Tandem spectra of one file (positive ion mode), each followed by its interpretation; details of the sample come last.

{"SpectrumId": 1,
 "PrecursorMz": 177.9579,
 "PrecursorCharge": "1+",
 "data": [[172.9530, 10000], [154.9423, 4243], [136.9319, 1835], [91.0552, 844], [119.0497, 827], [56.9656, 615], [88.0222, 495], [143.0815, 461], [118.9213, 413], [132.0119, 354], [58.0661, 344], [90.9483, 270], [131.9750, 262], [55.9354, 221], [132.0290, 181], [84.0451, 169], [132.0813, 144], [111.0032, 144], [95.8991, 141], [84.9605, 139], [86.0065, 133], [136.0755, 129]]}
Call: Reads as inorganic or metal-containing ion. Eluted at 0.6 min.

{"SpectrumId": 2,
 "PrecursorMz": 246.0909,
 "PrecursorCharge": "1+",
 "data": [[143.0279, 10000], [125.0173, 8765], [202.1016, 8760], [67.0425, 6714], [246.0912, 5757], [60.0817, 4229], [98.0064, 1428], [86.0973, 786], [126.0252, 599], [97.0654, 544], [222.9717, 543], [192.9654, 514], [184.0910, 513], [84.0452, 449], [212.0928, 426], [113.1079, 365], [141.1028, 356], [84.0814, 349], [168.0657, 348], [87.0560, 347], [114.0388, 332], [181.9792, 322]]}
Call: [M]+ of C9H16N3O3S; a weak lead is C[N+](C)(C)C(Cc1cnc(SO)[nH]1)C(=O)O or something close to it. Eluted at 0.6 min.
Peak formulas, by exact mass: m/z 246.0912 C9H16N3O3S+ (precursor); m/z 202.1016 C8H16N3OS+; m/z 184.0910 C8H14N3S+; m/z 143.0279 C5H7N2OS+; m/z 125.0173 C5H5N2S+; m/z 98.0064 C4H4NS+; m/z 97.0654 C6H9O+; m/z 86.0973 C5H12N+; m/z 84.0452 C4H6NO+; m/z 60.0817 C3H10N+
Candidates, with the chance of each: C[N+](C)(C)C(C(=O)[O-])C(O)c1c[nH]c(=S)[nH]1 as [M+H]+, p=0.27; C[N+](C)(C)C(Cc1cnc(SO)[nH]1)C(=O)O as [M]+, p=0.21; not listed, p=0.52

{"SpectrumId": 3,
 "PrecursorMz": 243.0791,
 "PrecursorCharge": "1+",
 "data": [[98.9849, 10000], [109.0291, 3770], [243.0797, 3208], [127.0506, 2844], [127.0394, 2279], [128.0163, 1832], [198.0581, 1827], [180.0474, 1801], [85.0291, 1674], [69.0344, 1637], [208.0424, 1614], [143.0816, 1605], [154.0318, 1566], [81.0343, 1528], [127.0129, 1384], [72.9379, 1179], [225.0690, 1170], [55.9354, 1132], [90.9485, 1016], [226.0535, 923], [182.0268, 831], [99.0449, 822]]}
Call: Likely iron adduct ion: FeC9H19N2O2+. This scan alone may not settle the call. Eluted at 0.6 min.

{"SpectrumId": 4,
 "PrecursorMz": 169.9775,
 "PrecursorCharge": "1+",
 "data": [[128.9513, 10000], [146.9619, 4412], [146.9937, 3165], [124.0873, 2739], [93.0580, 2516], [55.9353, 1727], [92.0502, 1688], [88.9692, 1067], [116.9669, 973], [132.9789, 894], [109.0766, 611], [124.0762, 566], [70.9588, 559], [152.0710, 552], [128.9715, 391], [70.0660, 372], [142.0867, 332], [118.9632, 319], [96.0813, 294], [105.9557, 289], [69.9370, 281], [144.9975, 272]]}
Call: Likely iron adduct ion: FeC4H6N2O2+. Eluted at 0.6 min.

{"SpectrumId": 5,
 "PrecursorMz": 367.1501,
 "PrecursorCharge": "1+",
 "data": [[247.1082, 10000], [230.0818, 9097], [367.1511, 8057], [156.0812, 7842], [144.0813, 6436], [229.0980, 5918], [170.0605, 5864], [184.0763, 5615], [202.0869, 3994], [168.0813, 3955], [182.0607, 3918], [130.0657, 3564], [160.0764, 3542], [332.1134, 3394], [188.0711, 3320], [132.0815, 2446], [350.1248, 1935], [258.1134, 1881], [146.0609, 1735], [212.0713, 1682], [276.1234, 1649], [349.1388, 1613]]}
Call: Possibly a dimer of the ion at 184.0763. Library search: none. No confident formula. Mass differences fit NH3 to 350.1248. Fragments with one fitting formula: 156.0812 C11H10N+, 144.0813 C10H10N+, 132.0815 C9H10N+, 130.0657 C9H8N+. Possible markers: 130.0657 (indole methylene). Eluted at 0.6 min.

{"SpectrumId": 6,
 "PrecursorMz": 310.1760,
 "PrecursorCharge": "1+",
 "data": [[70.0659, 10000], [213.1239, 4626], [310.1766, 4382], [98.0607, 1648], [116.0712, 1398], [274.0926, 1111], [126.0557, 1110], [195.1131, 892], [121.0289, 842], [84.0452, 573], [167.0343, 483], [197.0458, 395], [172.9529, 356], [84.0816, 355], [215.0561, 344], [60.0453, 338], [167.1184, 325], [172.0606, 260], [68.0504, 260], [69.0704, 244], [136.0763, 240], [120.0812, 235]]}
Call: [M+H]+ of C15H23N3O4; probably Pro-Pro-Pro, O=C(O)C1CCCN1C(=O)C1CCCN1C(=O)C1CCCN1 or a near isomer. Eluted at 0.6 min.
Peak formulas, by exact mass: m/z 310.1766 C15H24N3O4+ (precursor); m/z 213.1239 C10H17N2O3+; m/z 195.1131 C10H15N2O2+; m/z 167.0343 C8H7O4+; m/z 126.0557 C6H8NO2+; m/z 121.0289 C7H5O2+; m/z 116.0712 C5H10NO2+; m/z 98.0607 C5H8NO+; m/z 84.0452 C4H6NO+; m/z 70.0659 C4H8N+
Candidates for C15H23N3O4 [M+H]+, with the chance of each: Pro-Pro-Pro, O=C(O)C1CCCN1C(=O)C1CCCN1C(=O)C1CCCN1, p=0.77; not listed, p=0.23

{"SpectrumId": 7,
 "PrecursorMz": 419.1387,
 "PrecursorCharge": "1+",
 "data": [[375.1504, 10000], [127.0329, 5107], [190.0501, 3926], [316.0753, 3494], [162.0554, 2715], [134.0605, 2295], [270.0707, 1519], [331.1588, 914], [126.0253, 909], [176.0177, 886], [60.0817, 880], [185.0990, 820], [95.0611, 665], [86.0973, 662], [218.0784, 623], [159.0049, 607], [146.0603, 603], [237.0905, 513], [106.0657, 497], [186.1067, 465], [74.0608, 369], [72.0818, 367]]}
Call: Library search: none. Tentative formulas, best first: C19H23N4O5S+ (88% of fragment height). The first would be C19H22N4O5S as [M+H]+. Under C19H23N4O5S+: fragment formulas: 375.1504 C18H23N4O3S+, 270.0707 C14H12N3OS+, 218.0784 C7H12N3O5+, 186.1067 C8H16N3S+, 176.0177 C9H6NOS+, 162.0554 C9H8NO2+, 159.0049 C4H3N2O5+, 146.0603 C9H8NO+, 134.0605 C8H8NO+, 127.0329 C5H7N2S+, 106.0657 C7H8N+, 95.0611 C5H7N2+, 86.0973 C5H12N+, 60.0817 C3H10N+. Mass differences fit CO2 to 375.1504. Eluted at 0.6 min.

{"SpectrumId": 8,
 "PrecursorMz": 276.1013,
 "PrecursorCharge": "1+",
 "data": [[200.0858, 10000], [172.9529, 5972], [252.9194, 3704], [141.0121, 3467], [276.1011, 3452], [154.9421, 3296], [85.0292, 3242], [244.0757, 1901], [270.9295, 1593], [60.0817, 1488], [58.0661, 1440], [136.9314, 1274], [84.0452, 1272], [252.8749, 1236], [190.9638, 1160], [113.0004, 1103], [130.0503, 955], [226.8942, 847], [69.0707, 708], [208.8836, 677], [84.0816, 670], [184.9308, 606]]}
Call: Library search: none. No confident formula. Mass differences fit CH4O to 244.0757. Fragments with one fitting formula: 130.0503 C5H8NO3+, 85.0292 C4H5O2+, 84.0816 C5H10N+, 84.0452 C4H6NO+, 69.0707 C5H9+, 60.0817 C3H10N+, 58.0661 C3H8N+. Possible markers: 85.0292 (the acylcarnitine marker). Eluted at 0.6 min.

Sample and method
Source: Mus musculus
Instrument: Q Exactive Plus
This injection: material: lung tissue; extract: methanol-water then dichloromethane-methanol; latitude and longitude as deposited: 35.19 N, 97.44 W; method: C8 reverse phase, positive polarity, ddMS2, Q Exactive Plus; treatment: influenza A virus infection; health: influenza
Project: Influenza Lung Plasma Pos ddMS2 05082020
